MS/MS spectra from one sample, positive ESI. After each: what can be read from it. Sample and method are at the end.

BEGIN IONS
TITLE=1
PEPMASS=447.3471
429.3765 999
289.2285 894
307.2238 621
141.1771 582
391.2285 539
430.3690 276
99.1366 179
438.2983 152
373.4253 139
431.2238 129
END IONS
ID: Tentative composition C28H47O4+. Some main peaks are unassigned, so the spectrum may be mixed. Retention time: 37.2 min.

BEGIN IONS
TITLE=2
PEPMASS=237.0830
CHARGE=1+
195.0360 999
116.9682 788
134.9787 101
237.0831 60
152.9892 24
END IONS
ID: Likely calcium adduct ion: CaC8H21O3S+. Confidence 0.93. Retention time: 37.3 min.

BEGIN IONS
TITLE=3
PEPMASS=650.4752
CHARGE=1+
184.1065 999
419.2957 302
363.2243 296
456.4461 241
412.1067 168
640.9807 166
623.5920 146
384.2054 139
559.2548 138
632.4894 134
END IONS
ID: Tentative composition C34H69NO8P+. This scan alone may not settle the call. Retention time: 37.3 min.

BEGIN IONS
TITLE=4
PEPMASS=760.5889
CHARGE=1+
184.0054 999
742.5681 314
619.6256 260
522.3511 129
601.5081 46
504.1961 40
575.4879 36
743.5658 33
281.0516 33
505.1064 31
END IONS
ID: Tentative composition C42H83NO8P+. This scan alone may not settle the call. Some main peaks are unassigned, so the spectrum may be mixed. Retention time: 37.0 min.

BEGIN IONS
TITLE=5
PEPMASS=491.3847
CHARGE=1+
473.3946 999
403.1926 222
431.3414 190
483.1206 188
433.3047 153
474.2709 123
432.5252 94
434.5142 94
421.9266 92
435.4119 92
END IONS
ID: Tentative composition C29H51N2O4+. This scan alone may not settle the call. Some main peaks are unassigned, so the spectrum may be mixed. Retention time: 36.8 min.

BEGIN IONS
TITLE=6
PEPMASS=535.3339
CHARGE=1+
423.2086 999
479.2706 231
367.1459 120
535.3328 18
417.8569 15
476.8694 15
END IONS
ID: Precursor loses C4H8 to 479.2706. Ranked ion formulas (unconfirmed): C34H48O3P+ (88% of fragment height). Retention time: 36.8 min.

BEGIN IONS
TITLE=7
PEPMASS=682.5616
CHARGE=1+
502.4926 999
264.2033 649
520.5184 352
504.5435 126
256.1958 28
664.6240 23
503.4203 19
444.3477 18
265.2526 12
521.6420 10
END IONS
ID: Tentative composition C40H76NO7+. This scan alone may not settle the call. Retention time: 36.8 min.

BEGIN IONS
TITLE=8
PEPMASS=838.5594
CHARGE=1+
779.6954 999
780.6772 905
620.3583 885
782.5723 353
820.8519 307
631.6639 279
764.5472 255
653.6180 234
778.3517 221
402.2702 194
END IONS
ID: Tentative composition C46H81NO10P+. This scan alone may not settle the call. Retention time: 37.1 min.

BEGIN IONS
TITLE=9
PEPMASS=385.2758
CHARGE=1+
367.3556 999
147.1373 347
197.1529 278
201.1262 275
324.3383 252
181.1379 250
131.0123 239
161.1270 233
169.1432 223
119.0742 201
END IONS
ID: The ion is C25H37O3+. This scan alone may not settle the call. Retention time: 37.1 min.

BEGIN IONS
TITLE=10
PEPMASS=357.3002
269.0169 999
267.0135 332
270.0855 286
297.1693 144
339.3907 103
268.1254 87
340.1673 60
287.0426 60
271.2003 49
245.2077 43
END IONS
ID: Tentative composition C21H41O4+. This scan alone may not settle the call. Retention time: 37.5 min.

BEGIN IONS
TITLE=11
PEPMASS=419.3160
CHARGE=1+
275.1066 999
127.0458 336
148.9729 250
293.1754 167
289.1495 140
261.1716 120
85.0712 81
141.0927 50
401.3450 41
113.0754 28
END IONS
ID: The ion is C26H43O4+. This scan alone may not settle the call. Some main peaks are unassigned, so the spectrum may be mixed. Retention time: 37.1 min.

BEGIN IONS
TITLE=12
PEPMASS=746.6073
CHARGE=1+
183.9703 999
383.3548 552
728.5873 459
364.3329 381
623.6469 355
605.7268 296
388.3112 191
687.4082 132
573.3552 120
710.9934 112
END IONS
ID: Tentative composition C42H85NO7P+. Retention time: 37.2 min.

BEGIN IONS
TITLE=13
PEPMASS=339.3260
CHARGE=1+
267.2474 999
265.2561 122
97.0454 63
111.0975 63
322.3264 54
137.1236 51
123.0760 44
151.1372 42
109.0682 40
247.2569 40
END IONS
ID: Tentative composition C22H43O2+. Some main peaks are unassigned, so the spectrum may be mixed. Retention time: 37.5 min.

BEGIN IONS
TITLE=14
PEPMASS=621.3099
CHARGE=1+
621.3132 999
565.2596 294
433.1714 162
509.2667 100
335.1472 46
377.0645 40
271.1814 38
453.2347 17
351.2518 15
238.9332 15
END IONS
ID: The ion is C33H51O7P2+. This scan alone may not settle the call. Retention time: 37.2 min.

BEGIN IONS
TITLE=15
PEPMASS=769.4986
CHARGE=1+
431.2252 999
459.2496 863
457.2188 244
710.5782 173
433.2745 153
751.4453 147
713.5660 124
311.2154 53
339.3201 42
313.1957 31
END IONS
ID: Tentative composition C40H75NaO10P+. Retention time: 36.9 min.

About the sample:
Organism or sample type: Homo sapiens
MS platform: LTQ Orbitrap Velos
Study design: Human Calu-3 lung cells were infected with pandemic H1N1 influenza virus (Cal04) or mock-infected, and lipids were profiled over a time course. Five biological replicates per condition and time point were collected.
Time: 7 h
Extract: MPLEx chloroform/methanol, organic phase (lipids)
Material: cultured lung cells, lipid extract
Strain: Calu-3
Treatment: mock infection
Method: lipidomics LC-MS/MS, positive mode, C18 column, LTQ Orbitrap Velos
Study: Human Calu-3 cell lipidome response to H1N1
